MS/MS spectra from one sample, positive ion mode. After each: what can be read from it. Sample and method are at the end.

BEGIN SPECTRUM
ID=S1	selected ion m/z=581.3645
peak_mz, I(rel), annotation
155.081, 20, C7H11N2O2+
169.133, 100, C9H17N2O+
197.129, 76, C10H17N2O2+
215.139, 59, C10H19N2O3+
223.156, 14, 
272.161, 34, C12H22N3O4+
310.212, 23, C16H28N3O3+
367.234, 21, C18H31N4O4+
385.245, 18, 
581.365, 85, precursor
END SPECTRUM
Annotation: Tentatively CC(C)CC(NC(=O)C(NC(=O)C1CCCN1)C(C)C)C(=O)NCC(=O)N1CCCC1C(=O)NC(C(=O)O)C(C)C or a related isomer (C28H48N6O7, [M+H]+). Retention time: 7.4 min.
Possible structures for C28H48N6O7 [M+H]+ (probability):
CC(C)CC(NC(=O)C(NC(=O)C1CCCN1)C(C)C)C(=O)NCC(=O)N1CCCC1C(=O)NC(C(=O)O)C(C)C: 0.19
other: 0.81

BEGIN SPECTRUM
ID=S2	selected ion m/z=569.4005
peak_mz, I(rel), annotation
84.081, 48, C5H10N+
101.107, 15, C5H13N2+
129.102, 33, C6H13N2O+
197.164, 27, C11H21N2O+
229.155, 63, C11H21N2O3+
341.254, 49, C17H33N4O3+
565.282, 100, 
566.285, 65, 
567.288, 18, 
569.401, 51, precursor
END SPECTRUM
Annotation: C28H53N6O6+; most likely C28H52N6O6 as [M+H]+. No structure assigned. Retention time: 6.4 min.

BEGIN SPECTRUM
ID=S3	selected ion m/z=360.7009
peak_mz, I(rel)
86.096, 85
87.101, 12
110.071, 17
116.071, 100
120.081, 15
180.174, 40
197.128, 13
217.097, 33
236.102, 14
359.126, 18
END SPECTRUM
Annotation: By mass alone: 116.071 C5H10NO2+, 86.096 C5H12N+. Possible markers: 86.096 (leucine or isoleucine immonium). Retention time: 7.1 min.

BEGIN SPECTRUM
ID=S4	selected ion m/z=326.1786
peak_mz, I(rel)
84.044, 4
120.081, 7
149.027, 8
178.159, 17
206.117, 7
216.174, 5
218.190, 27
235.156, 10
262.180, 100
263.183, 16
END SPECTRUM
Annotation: Formula candidates: C17H28NO3S+ (84% of fragment height). By mass alone: 120.081 C8H10N+. Retention time: 6.6 min.

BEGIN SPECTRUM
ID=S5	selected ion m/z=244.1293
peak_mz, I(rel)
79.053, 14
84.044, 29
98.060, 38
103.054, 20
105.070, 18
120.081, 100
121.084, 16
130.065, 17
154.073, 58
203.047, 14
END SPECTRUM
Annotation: Formula candidates: C10H18N3O4+ (81% of fragment height). By mass alone: 84.044 C4H6NO+. Possible markers: 84.044 (glutamate or glutamine fragment). Retention time: 6.2 min.

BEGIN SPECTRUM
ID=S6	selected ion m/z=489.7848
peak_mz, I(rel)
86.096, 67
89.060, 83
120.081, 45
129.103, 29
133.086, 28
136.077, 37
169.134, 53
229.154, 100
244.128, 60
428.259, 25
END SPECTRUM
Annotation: By mass alone: 120.081 C8H10N+, 89.060 C4H9O2+, 86.096 C5H12N+. Possible markers: 120.081 (phenylalanine immonium), 89.060 (polyethylene glycol unit), 86.096 (leucine or isoleucine immonium). Retention time: 7.6 min.

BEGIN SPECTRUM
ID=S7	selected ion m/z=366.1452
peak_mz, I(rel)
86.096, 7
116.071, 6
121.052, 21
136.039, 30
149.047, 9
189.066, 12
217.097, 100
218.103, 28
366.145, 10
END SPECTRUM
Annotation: Formula candidates: C20H20N3O4+ (97% of fragment height). By mass alone: 116.071 C5H10NO2+, 86.096 C5H12N+. Retention time: 6.8 min.

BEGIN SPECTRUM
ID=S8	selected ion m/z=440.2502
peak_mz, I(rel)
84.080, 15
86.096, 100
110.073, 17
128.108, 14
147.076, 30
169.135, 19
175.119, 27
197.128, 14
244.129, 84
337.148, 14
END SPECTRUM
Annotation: By mass alone: 169.135 C9H17N2O+, 86.096 C5H12N+, 84.080 C5H10N+. Possible markers: 86.096 (leucine or isoleucine immonium), 84.080 (lysine or pipecolate immonium). Retention time: 6.3 min.

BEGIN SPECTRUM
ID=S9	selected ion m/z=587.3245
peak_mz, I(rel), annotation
87.044, 41, C4H7O2+
89.060, 100, C4H9O2+
99.044, 25, C5H7O2+
111.044, 21, C6H7O2+
133.086, 71, 
155.070, 22, C8H11O3+
173.080, 11, C8H13O4+
177.112, 23, 
585.288, 78, 
587.326, 14, precursor
END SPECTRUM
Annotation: Ion formula probably C26H51O14+. Retention time: 7.1 min.
Possible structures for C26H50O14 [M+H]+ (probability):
OCCOCCOCCOCCOCCOC1COC2C(OCCOCCOCCOCCOCCO)COC12 (in silico): 0.08
O=C(CCCCC(=O)OCCOCCOCCOCCOCCO)OCCOCCOCCOCCOCCO (in silico): 0.05
other: 0.87

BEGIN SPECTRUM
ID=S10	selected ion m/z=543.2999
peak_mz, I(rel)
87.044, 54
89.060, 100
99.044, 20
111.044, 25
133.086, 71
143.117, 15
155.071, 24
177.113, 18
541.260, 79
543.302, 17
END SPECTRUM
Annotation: By mass alone: 89.060 C4H9O2+, 87.044 C4H7O2+. Possible markers: 89.060 (polyethylene glycol unit). Retention time: 6.6 min.

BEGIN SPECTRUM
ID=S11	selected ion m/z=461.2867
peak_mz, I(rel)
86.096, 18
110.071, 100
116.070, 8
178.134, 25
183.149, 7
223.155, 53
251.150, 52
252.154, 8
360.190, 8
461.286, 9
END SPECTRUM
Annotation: By mass alone: 116.070 C5H10NO2+, 86.096 C5H12N+. Possible markers: 86.096 (leucine or isoleucine immonium). Retention time: 7.0 min.

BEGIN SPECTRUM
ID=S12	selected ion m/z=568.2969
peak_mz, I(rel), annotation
86.097, 17, C5H12N+
89.060, 83, C4H9O2+
133.086, 68, 
169.133, 100, C9H17N2O+
177.111, 24, 
197.128, 41, C10H17N2O2+
328.222, 42, C16H30N3O4+
338.134, 27, 
437.202, 16, C20H29N4O7+
547.333, 16, 
END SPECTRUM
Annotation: C26H42N5O9+; most likely C26H41N5O9 as [M+H]+. No structure assigned. A better scan would help confirm this. Retention time: 7.4 min.
Possible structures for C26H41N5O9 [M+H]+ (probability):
CC(C)CC(NC(=O)C(NC(=O)C1CCCN1C(=O)C(CCC(=O)O)NC(=O)C1CCC(=O)N1)C(C)C)C(=O)O (in silico): 0.07
CCC(C)C(NC(=O)C(NC(=O)C1CCCN1C(=O)C(CCC(=O)O)NC(=O)C1CCC(=O)N1)C(C)C)C(=O)O (in silico): 0.03
other: 0.90

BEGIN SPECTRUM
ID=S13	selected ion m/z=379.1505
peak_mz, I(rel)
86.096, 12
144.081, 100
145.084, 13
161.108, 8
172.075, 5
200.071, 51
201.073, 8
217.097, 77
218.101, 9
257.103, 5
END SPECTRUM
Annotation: Formula candidates: C18H23N2O7+ (94% of fragment height). Neutral losses: C6H10O5 to 217.097. By mass alone: 86.096 C5H12N+. Retention time: 6.6 min.

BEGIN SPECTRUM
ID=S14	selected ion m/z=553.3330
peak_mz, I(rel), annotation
86.096, 7, C5H12N+
200.140, 18, C9H18N3O2+
228.134, 8, C10H18N3O3+
229.154, 44, C11H21N2O3+
230.157, 5, 
326.207, 100, C16H28N3O4+
327.210, 16, 
END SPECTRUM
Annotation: Tentatively CCC(C)C(NC(=O)C(N)CC(N)=O)C(=O)N1CCCC1C(=O)N1CCCC1C(=O)NC(CC(C)C)C(=O)O or a related isomer (C26H44N6O7, [M+H]+). Retention time: 7.6 min.
Possible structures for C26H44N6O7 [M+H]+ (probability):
CCC(C)C(NC(=O)C(N)CC(N)=O)C(=O)N1CCCC1C(=O)N1CCCC1C(=O)NC(CC(C)C)C(=O)O: 0.30
CCC(C)C(NC(=O)C1CCCN1C(=O)C1CCCN1C(=O)C(NC(=O)C(N)CC(N)=O)C(C)CC)C(=O)O (in silico): 0.10
other: 0.60

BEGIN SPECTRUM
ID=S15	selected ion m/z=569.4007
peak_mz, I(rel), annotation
84.081, 39, C5H10N+
101.107, 13, C5H13N2+
129.102, 34, C6H13N2O+
197.164, 24, C11H21N2O+
229.154, 49, C11H21N2O3+
341.253, 45, 
565.282, 100, 
566.286, 65, 
567.289, 18, 
569.401, 46, precursor
END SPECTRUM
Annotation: C28H53N6O6+; most likely C28H52N6O6 as [M+H]+. No structure assigned. Class: Polypeptides. Retention time: 6.4 min.

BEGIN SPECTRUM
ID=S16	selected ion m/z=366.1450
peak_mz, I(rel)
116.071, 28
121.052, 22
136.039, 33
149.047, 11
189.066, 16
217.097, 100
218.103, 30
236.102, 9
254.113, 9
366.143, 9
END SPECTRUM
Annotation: Formula candidates: C20H20N3O4+ (94% of fragment height). By mass alone: 116.071 C5H10NO2+. Retention time: 7.0 min.

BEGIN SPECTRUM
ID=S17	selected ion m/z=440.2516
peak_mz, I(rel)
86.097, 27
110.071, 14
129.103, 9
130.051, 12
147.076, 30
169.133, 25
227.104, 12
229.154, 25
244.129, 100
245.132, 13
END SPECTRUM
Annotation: Formula candidates: C25H34N3O4+ (94% of fragment height). By mass alone: 86.097 C5H12N+. Possible markers: 86.097 (leucine or isoleucine immonium). Retention time: 6.3 min.

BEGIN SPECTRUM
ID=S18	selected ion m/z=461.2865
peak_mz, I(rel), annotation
86.096, 18, C5H12N+
89.060, 19, 
110.071, 100, C5H8N3+
169.134, 18, C9H17N2O+
178.133, 20, C10H16N3+
197.128, 15, C10H17N2O2+
223.155, 58, C11H19N4O+
251.151, 54, C12H19N4O2+
263.139, 21, C14H19N2O3+
360.191, 28, C19H26N3O4+
END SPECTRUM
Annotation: Ion formula probably C23H37N6O4+. Retention time: 6.9 min.

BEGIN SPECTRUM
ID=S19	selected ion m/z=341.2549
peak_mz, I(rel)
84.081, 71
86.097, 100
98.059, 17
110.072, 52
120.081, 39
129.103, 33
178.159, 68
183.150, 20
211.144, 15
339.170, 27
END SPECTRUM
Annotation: Formula candidates: C17H33N4O3+ (84% of fragment height); C22H33N2O+ (67% of fragment height). If right, neutral C17H32N4O3, [M+H]+. If C17H33N4O3+: assigned ions: 211.144 C11H19N2O2+, 183.150 C10H19N2O+, 178.159 C12H20N+, 129.103 C6H13N2O+, 120.081 C8H10N+, 110.072 C5H8N3+, 98.059 C5H8NO+, 86.097 C5H12N+, 84.081 C5H10N+. Retention time: 6.5 min.

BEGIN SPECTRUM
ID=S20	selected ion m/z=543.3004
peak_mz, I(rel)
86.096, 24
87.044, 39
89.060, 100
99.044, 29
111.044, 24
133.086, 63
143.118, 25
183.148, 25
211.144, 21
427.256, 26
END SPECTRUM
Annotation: By mass alone: 89.060 C4H9O2+, 87.044 C4H7O2+, 86.096 C5H12N+. Possible markers: 89.060 (polyethylene glycol unit), 86.096 (leucine or isoleucine immonium). Retention time: 6.5 min.

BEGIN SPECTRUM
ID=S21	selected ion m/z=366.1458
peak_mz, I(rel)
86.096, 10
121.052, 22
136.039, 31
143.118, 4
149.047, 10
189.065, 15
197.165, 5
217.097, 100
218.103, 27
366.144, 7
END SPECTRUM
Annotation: Formula candidates: C17H24N3O4S+ (97% of fragment height). By mass alone: 86.096 C5H12N+. Retention time: 7.6 min.

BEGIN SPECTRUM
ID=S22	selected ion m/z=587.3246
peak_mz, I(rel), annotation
87.044, 38, C4H7O2+
89.060, 100, C4H9O2+
99.044, 22, C5H7O2+
111.044, 23, C6H7O2+
125.059, 9, C7H9O2+
131.070, 9, 
133.086, 79, 
155.070, 26, C8H11O3+
177.112, 21, 
587.326, 16, precursor
END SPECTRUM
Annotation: C26H51O14+; most likely C26H50O14 as [M+H]+. No structure assigned. Retention time: 7.0 min.
Possible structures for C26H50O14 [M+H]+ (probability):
OCCOCCOCCOCCOCCOC1COC2C(OCCOCCOCCOCCOCCO)COC12 (in silico): 0.09
O=C(CCCCC(=O)OCCOCCOCCOCCOCCO)OCCOCCOCCOCCOCCO (in silico): 0.04
other: 0.87

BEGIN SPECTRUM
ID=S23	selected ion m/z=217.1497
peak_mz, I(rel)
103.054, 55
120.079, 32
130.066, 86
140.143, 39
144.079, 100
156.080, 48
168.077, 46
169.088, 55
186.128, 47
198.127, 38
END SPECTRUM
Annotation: By mass alone: 140.143 C9H18N+. Retention time: 7.1 min.

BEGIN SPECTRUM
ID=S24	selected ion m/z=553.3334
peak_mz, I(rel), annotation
86.097, 5, C5H12N+
200.139, 19, C9H18N3O2+
228.134, 7, C10H18N3O3+
229.155, 43, C11H21N2O3+
230.158, 6, 
326.207, 100, C16H28N3O4+
327.210, 17, 
END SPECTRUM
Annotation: Tentatively CCC(C)C(NC(=O)C(N)CC(N)=O)C(=O)N1CCCC1C(=O)N1CCCC1C(=O)NC(CC(C)C)C(=O)O or a related isomer (C26H44N6O7, [M+H]+). Retention time: 7.8 min.
Possible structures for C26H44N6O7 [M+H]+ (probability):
CCC(C)C(NC(=O)C(N)CC(N)=O)C(=O)N1CCCC1C(=O)N1CCCC1C(=O)NC(CC(C)C)C(=O)O: 0.30
CCC(C)C(NC(=O)C1CCCN1C(=O)C1CCCN1C(=O)C(NC(=O)C(N)CC(N)=O)C(C)CC)C(=O)O (in silico): 0.10
other: 0.60

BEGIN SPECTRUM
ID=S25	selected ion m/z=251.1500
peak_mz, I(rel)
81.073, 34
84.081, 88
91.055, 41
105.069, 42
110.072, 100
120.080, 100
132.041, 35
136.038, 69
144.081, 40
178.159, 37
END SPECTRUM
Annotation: Formula candidates: C12H19N4O2+ (86% of fragment height). By mass alone: 84.081 C5H10N+. Possible markers: 84.081 (lysine or pipecolate immonium). Retention time: 7.0 min.

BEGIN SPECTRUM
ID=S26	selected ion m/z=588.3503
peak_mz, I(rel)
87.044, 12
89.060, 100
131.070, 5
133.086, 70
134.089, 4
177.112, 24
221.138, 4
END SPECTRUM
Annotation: By mass alone: 89.060 C4H9O2+, 87.044 C4H7O2+. Possible markers: 89.060 (polyethylene glycol unit). Retention time: 7.7 min.

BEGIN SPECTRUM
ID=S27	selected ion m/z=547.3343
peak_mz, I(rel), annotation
87.044, 9, C4H7O2+
89.060, 100, C4H9O2+ from *CCOCCO
90.063, 4, 
133.086, 67, 
134.089, 5, 
177.112, 22, 
END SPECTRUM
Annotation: Likely dodecaethylene glycol, OCCOCCOCCOCCOCCOCCOCCOCCOCCOCCOCCOCCO (C24H50O13, [M+H]+). Retention time: 7.2 min.
Possible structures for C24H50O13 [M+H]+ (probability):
dodecaethylene glycol, OCCOCCOCCOCCOCCOCCOCCOCCOCCOCCOCCOCCO: 0.84
other: 0.16

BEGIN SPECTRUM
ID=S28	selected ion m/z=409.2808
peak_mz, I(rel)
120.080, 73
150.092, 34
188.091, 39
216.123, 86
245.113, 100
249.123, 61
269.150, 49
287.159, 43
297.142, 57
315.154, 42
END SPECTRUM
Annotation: Not annotated. Retention time: 6.4 min.

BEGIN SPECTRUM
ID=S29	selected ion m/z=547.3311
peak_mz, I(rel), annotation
87.044, 9, C4H7O2+
89.060, 100, C4H9O2+ from *CCOCCO
90.063, 4, 
133.086, 67, 
134.089, 4, 
177.112, 20, 
END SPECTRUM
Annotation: Likely dodecaethylene glycol, OCCOCCOCCOCCOCCOCCOCCOCCOCCOCCOCCOCCO (C24H50O13, [M+H]+). Retention time: 7.3 min.
Possible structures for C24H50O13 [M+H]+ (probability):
dodecaethylene glycol, OCCOCCOCCOCCOCCOCCOCCOCCOCCOCCOCCOCCO: 0.84
other: 0.16

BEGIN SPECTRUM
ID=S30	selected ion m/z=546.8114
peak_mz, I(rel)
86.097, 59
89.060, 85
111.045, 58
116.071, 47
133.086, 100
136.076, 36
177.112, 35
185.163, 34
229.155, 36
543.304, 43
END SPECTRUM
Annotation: By mass alone: 116.071 C5H10NO2+, 111.045 C6H7O2+, 89.060 C4H9O2+, 86.097 C5H12N+. Possible markers: 89.060 (polyethylene glycol unit), 86.097 (leucine or isoleucine immonium). Retention time: 6.9 min.

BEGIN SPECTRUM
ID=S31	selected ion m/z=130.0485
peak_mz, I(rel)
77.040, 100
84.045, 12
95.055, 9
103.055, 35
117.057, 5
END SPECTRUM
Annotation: By mass alone: 84.045 C4H6NO+. Retention time: 7.3 min.

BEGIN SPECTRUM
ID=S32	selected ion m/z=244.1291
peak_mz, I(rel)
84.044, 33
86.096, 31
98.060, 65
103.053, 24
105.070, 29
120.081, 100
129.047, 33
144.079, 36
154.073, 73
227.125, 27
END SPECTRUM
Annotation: Formula candidates: C10H18N3O4+ (76% of fragment height). By mass alone: 120.081 C8H10N+, 105.070 C8H9+, 86.096 C5H12N+. Possible markers: 120.081 (phenylalanine immonium), 86.096 (leucine or isoleucine immonium). Retention time: 6.3 min.

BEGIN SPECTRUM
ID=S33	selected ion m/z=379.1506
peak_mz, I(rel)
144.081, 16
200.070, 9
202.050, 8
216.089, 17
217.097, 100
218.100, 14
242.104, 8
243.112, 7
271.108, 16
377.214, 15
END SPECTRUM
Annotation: Formula candidates: C18H23N2O7+ (90% of fragment height). Neutral losses: C6H10O5 to 217.097. Retention time: 6.3 min.

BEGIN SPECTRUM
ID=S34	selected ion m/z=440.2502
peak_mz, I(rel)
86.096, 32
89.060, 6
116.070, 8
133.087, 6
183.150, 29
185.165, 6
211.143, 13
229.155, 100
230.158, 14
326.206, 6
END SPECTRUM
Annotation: By mass alone: 116.070 C5H10NO2+, 89.060 C4H9O2+, 86.096 C5H12N+. Possible markers: 86.096 (leucine or isoleucine immonium). Retention time: 7.7 min.

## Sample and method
Species: Xenorhabdus eapokensis
Acquired on: impact
Material: bacterial culture extract
Extract: n-butanol extract of XAD-16 resin
Method: UPLC-ESI-qTOF Impact II, positive mode
Data set: Xenorhabdus eapokensis
Keywords: Xenorhabdus, extract screen
Accession: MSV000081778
